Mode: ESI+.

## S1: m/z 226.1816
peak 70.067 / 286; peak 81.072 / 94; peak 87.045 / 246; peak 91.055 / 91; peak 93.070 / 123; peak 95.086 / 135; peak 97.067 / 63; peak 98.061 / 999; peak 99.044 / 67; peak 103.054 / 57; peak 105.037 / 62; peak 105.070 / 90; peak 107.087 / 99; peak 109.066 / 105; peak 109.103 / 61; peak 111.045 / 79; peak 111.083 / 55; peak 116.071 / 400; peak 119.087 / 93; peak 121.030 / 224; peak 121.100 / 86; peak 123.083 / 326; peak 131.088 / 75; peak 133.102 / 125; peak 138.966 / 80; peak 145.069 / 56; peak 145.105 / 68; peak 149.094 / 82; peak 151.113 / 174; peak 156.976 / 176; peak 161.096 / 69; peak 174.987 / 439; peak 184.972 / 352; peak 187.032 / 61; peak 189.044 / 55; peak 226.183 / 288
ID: Ion C13H24NO2+, likely [M+H]+ of C13H23NO2; structure open. tR 189 s.
Peak formulas, by exact mass: 151.113 = C10H15O+ (loss of C3H9NO); 133.102 = C10H13+ (loss of C3H11NO2); 121.100 = C9H13+; 119.087 = C9H11+; 116.071 = C5H10NO2+; 111.045 = C6H7O2+; 109.103 = C8H13+; 109.066 = C7H9O+; 107.087 = C8H11+; 105.070 = C8H9+; 103.054 = C8H7+; 99.044 = C5H7O2+; 98.061 = C5H8NO+; 97.067 = C6H9O+; 95.086 = C7H11+; 93.070 = C7H9+; 91.055 = C7H7+; 87.045 = C4H7O2+; 81.072 = C6H9+

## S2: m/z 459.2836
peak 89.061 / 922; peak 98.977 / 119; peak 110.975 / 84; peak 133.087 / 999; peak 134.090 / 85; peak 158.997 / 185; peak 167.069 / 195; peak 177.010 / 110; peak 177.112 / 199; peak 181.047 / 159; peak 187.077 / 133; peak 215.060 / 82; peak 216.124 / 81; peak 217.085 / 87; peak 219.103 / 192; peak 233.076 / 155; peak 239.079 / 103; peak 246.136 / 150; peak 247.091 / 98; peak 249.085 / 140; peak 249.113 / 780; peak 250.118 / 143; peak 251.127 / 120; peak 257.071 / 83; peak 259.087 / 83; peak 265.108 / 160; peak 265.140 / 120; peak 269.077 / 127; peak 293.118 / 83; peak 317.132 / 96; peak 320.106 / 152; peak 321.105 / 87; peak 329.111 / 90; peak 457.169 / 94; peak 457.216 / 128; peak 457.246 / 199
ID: Likely decaethylene glycol, OCCOCCOCCOCCOCCOCCOCCOCCOCCOCCO (C20H42O11, [M+H]+). Class: Organooxygen compounds. tR 187 s.
Peak formulas, by exact mass: 251.127 = C14H19O4+; 249.113 = C14H17O4+; 219.103 = C13H15O3+; 217.085 = C13H13O3+; 187.077 = C12H11O2+; 177.112 = C8H17O4+ (piece *CCOCCOCCOCCO); 167.069 = C9H11O3+; 133.087 = C6H13O3+ (piece *CCOCCOCCO); 89.061 = C4H9O2+ (piece *CCOCCO)
Ranked candidates for C20H42O11 [M+H]+: decaethylene glycol, OCCOCCOCCOCCOCCOCCOCCOCCOCCOCCO 82%; something else 18%

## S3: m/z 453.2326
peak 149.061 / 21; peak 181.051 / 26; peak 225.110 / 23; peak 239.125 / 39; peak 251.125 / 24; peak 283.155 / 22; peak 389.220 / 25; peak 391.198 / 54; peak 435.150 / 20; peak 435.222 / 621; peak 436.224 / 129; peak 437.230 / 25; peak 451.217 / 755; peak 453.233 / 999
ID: Tentative formulas, best first: C25H30FN4O3+, score 0.10. Neutral losses: H2O to 435.222. tR 173 s.

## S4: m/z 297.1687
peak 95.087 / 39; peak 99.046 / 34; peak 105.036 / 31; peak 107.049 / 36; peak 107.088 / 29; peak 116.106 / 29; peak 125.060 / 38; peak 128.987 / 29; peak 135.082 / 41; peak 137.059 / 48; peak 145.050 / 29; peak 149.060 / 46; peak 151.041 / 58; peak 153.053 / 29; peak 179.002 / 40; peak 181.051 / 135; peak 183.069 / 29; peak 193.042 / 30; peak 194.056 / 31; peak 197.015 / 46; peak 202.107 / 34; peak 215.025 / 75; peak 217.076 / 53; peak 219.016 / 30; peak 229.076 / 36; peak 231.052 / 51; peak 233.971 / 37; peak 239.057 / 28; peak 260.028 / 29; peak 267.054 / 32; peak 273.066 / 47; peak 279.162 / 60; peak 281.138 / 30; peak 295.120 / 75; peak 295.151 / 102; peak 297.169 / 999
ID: Fragments with one fitting formula: 99.046 C5H7O2+, 95.087 C7H11+. tR 174 s.

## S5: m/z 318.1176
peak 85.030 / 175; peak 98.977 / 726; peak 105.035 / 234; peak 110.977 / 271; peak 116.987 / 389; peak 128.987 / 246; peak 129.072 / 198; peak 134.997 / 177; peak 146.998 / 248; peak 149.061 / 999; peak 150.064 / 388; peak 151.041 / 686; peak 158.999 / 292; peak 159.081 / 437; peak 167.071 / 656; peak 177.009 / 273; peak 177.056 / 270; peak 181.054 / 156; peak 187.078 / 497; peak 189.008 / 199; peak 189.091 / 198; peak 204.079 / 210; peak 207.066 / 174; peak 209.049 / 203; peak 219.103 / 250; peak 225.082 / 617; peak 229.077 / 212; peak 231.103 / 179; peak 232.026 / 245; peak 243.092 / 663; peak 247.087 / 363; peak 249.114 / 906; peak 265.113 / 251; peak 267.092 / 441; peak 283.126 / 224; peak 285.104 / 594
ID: Fragments with one fitting formula: 85.030 C4H5O2+. tR 194 s.

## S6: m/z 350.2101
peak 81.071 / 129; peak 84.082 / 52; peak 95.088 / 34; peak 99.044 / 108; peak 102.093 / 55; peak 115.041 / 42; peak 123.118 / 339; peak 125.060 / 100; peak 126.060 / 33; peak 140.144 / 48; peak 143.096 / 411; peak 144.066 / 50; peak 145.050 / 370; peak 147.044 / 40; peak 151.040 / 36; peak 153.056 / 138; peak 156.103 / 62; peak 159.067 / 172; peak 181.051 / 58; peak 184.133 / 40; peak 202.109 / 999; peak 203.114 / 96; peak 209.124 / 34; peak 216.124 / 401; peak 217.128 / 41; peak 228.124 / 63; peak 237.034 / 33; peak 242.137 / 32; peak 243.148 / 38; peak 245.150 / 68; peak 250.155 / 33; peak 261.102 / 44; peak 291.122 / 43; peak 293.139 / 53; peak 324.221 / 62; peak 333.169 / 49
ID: Ion formula probably C18H28N3O4+. This spectrum alone may not be enough to confirm it. tR 190 s.
Peak formulas, by exact mass: 245.150 = C11H21N2O4+; 228.124 = C11H18NO4+; 216.124 = C10H18NO4+; 202.109 = C9H16NO4+; 181.051 = C9H9O4+; 159.067 = C7H11O4+; 156.103 = C8H14NO2+; 153.056 = C8H9O3+; 147.044 = C9H7O2+; 145.050 = C6H9O4+; 144.066 = C6H10NO3+; 140.144 = C9H18N+; 125.060 = C7H9O2+; 123.118 = C9H15+; 102.093 = C5H12NO+; 99.044 = C5H7O2+; 84.082 = C5H10N+; 81.071 = C6H9+

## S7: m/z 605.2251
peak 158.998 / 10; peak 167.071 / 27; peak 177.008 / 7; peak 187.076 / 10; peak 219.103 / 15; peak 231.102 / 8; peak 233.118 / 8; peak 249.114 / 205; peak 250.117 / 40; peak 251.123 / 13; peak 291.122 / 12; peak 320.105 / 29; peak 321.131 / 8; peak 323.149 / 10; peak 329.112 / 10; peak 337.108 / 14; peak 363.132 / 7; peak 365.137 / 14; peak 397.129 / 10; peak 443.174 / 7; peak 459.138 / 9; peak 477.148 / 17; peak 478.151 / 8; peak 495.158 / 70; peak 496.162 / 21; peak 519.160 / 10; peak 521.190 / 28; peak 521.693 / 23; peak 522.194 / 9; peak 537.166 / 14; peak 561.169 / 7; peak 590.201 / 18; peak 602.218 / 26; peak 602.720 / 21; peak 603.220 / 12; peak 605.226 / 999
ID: Likely Lyoniresinol 9'-glucoside, COc1cc(C2c3c(cc(OC)c(O)c3OC)CC(CO)C2COC2OC(CO)C(O)C(O)C2O)cc(OC)c1O or a close isomer (C28H38O13, [M+Na]+). tR 187 s.
Peak formulas, by exact mass: 365.137 = C20H22NaO5+; 249.114 = C14H17O4+; 219.103 = C13H15O3+; 187.076 = C12H11O2+; 167.071 = C9H11O3+
Ranked candidates for C28H38O13 [M+Na]+: Lyoniresinol 9'-glucoside, COc1cc(C2c3c(cc(OC)c(O)c3OC)CC(CO)C2COC2OC(CO)C(O)C(O)C2O)cc(OC)c1O 46%; Lyoniresinol 9-glucoside, COc1cc(C2c3c(cc(OC)c(O)c3OC)CC(COC3OC(CO)C(O)C(O)C3O)C2CO)cc(OC)c1O 12%; COc1cc(C2c3c(cc(OC)c(OC)c3O)CC(CO)C2COC2OC(CO)C(O)C(O)C2O)cc(OC)c1O 10%; COc1cc(C2c3cc(OC)c(OC4OC(CO)C(O)C(O)C4O)c(OC)c3CC(CO)C2CO)cc(OC)c1O 7%; COc1cc(C2c3cc(OC)c(O)c(OC)c3CC(CO)C2COC2OC(CO)C(O)C(O)C2O)cc(OC)c1O 7%; something else 18%

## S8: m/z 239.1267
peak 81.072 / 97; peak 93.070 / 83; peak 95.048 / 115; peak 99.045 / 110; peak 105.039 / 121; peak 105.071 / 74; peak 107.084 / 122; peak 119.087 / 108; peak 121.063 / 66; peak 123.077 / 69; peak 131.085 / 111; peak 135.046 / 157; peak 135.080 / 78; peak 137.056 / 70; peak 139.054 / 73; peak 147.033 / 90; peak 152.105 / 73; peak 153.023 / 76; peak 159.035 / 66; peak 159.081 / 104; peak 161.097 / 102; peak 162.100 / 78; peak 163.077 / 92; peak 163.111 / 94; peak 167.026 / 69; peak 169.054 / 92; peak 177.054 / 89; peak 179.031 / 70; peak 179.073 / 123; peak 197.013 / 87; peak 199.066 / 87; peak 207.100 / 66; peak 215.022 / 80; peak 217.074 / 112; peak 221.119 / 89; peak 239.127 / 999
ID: Ion formula probably C13H19O4+. A better scan would help confirm this. tR 174 s.
Peak formulas, by exact mass: 239.127 = C13H19O4+ (precursor); 221.119 = C13H17O3+ (loss of H2O); 207.100 = C12H15O3+ (loss of CH4O); 179.073 = C10H11O3+ (loss of C3H8O); 177.054 = C10H9O3+ (loss of C3H10O); 163.111 = C11H15O+ (loss of C2H4O3); 163.077 = C10H11O2+ (loss of C3H8O2); 161.097 = C11H13O+ (loss of C2H6O3); 159.081 = C11H11O+ (loss of C2H8O3); 139.054 = C11H7+; 135.080 = C9H11O+; 135.046 = C8H7O2+; 131.085 = C10H11+; 121.063 = C8H9O+; 119.087 = C9H11+; 107.084 = C8H11+; 105.071 = C8H9+; 99.045 = C5H7O2+; 95.048 = C6H7O+; 93.070 = C7H9+

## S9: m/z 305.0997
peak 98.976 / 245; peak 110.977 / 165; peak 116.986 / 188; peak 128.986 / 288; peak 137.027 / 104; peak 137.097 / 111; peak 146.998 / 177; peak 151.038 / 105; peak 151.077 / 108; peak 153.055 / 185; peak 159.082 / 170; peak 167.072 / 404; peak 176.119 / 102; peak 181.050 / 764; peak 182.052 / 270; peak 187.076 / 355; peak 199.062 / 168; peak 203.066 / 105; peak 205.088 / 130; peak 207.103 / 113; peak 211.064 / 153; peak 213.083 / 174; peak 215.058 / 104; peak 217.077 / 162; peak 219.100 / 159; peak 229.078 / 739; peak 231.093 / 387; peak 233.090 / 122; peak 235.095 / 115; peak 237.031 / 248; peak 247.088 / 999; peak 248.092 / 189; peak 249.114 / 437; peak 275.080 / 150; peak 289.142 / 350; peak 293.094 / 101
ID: Neutral losses: C3H2O3 to 219.100. tR 195 s.

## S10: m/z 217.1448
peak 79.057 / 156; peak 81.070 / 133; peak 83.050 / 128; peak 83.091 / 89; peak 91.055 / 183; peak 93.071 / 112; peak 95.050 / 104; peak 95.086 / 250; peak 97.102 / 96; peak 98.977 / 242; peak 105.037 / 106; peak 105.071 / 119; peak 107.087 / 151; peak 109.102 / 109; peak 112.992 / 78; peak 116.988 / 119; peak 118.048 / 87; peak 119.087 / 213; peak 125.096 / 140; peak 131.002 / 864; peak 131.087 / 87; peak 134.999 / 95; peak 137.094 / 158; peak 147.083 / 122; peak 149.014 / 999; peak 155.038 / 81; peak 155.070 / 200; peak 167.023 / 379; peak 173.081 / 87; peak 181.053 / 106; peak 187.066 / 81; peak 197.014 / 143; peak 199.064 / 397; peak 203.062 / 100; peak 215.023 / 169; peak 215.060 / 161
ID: Ion formula probably C11H21O4+. Some main peaks are unassigned, so the spectrum may be mixed. tR 183 s.

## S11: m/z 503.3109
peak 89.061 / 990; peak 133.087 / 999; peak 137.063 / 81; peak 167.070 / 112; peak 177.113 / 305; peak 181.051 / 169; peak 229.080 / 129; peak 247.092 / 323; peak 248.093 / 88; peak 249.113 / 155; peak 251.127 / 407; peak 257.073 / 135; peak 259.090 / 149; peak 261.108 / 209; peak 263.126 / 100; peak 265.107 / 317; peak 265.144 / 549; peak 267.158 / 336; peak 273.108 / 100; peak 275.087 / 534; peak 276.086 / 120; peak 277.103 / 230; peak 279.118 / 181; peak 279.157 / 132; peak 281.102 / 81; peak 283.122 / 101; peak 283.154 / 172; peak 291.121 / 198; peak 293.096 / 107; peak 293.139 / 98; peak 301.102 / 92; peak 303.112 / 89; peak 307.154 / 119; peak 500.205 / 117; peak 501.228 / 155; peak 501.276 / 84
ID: Likely undecaethylene glycol, OCCOCCOCCOCCOCCOCCOCCOCCOCCOCCOCCO (C22H46O12, [M+H]+). Class: Organooxygen compounds. A better scan would help confirm this. tR 193 s.
Peak formulas, by exact mass: 267.158 = C15H23O4+; 265.144 = C15H21O4+; 265.107 = C14H17O5+; 263.126 = C15H19O4+; 251.127 = C14H19O4+; 249.113 = C14H17O4+; 181.051 = C9H9O4+; 177.113 = C8H17O4+ (piece *CCOCCOCCOCCO); 167.070 = C9H11O3+; 133.087 = C6H13O3+ (piece *CCOCCOCCO); 89.061 = C4H9O2+ (piece *CCOCCO)
Ranked candidates for C22H46O12 [M+H]+: undecaethylene glycol, OCCOCCOCCOCCOCCOCCOCCOCCOCCOCCOCCO 79%; something else 21%

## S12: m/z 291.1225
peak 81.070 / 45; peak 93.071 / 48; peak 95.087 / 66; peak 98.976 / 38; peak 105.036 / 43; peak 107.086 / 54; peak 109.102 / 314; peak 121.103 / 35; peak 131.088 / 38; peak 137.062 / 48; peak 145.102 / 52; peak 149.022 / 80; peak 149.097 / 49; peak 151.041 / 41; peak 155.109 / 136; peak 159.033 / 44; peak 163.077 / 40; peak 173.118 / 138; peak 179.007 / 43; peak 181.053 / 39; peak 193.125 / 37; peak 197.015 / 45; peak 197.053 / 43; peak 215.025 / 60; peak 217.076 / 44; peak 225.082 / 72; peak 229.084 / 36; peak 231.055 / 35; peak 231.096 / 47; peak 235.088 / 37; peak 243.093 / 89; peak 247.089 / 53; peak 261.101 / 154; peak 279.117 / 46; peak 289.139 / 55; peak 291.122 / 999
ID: Fragments with one fitting formula: 155.109 C9H15O2+, 107.086 C8H11+, 95.087 C7H11+, 93.071 C7H9+. tR 191 s.

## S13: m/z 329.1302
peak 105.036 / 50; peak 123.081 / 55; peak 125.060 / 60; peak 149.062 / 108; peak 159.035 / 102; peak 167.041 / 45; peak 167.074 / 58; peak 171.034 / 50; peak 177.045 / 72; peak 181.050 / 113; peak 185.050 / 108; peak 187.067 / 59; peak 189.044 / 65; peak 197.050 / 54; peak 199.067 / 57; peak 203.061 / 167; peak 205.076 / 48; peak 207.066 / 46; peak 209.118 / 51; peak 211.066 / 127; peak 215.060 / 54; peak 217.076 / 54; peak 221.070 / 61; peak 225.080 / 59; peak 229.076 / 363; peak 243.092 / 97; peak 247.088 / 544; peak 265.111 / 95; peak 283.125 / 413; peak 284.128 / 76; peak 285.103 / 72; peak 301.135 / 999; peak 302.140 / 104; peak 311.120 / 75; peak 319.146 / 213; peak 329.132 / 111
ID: Tentative formulas, best first: C18H18FN2O3+, score 0.81; C13H21N4O4S+, score 0.08. If right, neutral C18H17FN2O3, [M+H]+. Under C18H18FN2O3+: fragment formulas: 311.120 C18H16FN2O2+, 301.135 C17H18FN2O2+, 285.103 C16H14FN2O2+, 283.125 C17H16FN2O+, 211.066 C13H8FN2+, 203.061 C11H8FN2O+, 199.067 C12H8FN2+, 197.050 C12H6FN2+, 189.044 C10H6FN2O+, 187.067 C11H8FN2+, 185.050 C11H6FN2+, 159.035 C9H4FN2+, 149.062 C6H10FO3+, 105.036 C4H6FO2+. Neutral losses: CO to 301.135, CH2O2 to 283.125. tR 201 s.

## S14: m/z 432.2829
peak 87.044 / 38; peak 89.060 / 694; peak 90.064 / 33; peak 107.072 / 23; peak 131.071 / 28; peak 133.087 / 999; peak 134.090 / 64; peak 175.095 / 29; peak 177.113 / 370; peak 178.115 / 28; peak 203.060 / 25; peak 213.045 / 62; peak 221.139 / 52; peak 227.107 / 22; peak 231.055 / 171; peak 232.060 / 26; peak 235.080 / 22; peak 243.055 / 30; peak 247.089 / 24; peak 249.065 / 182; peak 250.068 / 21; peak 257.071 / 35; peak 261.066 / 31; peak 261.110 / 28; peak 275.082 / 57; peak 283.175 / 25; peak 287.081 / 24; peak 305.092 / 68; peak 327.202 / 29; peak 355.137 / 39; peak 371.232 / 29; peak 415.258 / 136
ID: Likely Nonaethylene glycol, OCCOCCOCCOCCOCCOCCOCCOCCOCCO (C18H38O10, [M+NH4]+). Class: Organooxygen compounds. tR 178 s.
Peak formulas, by exact mass: 415.258 = C18H39O10+ (loss of NH3); 221.139 = C10H21O5+ (piece *CCOCCOCCOCCOCCO); 177.113 = C8H17O4+ (piece *CCOCCOCCOCCO); 133.087 = C6H13O3+ (piece *CCOCCOCCO); 89.060 = C4H9O2+ (piece *CCOCCO)
Ranked candidates for C18H38O10 [M+NH4]+: Nonaethylene glycol, OCCOCCOCCOCCOCCOCCOCCOCCOCCO 84%; something else 16%

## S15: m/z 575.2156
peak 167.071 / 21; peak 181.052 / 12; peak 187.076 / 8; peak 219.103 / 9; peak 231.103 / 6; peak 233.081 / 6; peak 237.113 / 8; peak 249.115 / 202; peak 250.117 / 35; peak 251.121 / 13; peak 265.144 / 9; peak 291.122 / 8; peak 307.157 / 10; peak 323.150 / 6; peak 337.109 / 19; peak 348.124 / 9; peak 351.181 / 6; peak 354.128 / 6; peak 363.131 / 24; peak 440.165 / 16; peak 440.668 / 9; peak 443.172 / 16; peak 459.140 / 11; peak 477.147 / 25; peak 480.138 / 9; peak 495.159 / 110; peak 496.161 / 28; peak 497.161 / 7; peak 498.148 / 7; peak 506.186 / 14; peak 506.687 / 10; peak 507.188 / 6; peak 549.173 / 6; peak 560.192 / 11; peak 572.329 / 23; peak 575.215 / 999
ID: Likely Lyoniside, COc1cc(C2c3c(cc(OC)c(O)c3OC)CC(CO)C2COC2OCC(O)C(O)C2O)cc(OC)c1O or a close isomer (C27H36O12, [M+Na]+). tR 196 s.
Peak formulas, by exact mass: 575.215 = C27H36NaO12+ (precursor); 363.131 = C15H23O10+; 307.157 = C17H23O5+; 249.115 = C14H17O4+; 219.103 = C13H15O3+; 187.076 = C12H11O2+; 181.052 = C9H9O4+; 167.071 = C9H11O3+
Ranked candidates for C27H36O12 [M+Na]+: Lyoniside, COc1cc(C2c3c(cc(OC)c(O)c3OC)CC(CO)C2COC2OCC(O)C(O)C2O)cc(OC)c1O 25%; COc1cc(C2c3c(cc(OC)c(OC4OCC(O)C(O)C4O)c3OC)CC(CO)C2CO)cc(OC)c1O 5%; something else 70%

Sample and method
Acquired on: impact
Run type: blank
Method: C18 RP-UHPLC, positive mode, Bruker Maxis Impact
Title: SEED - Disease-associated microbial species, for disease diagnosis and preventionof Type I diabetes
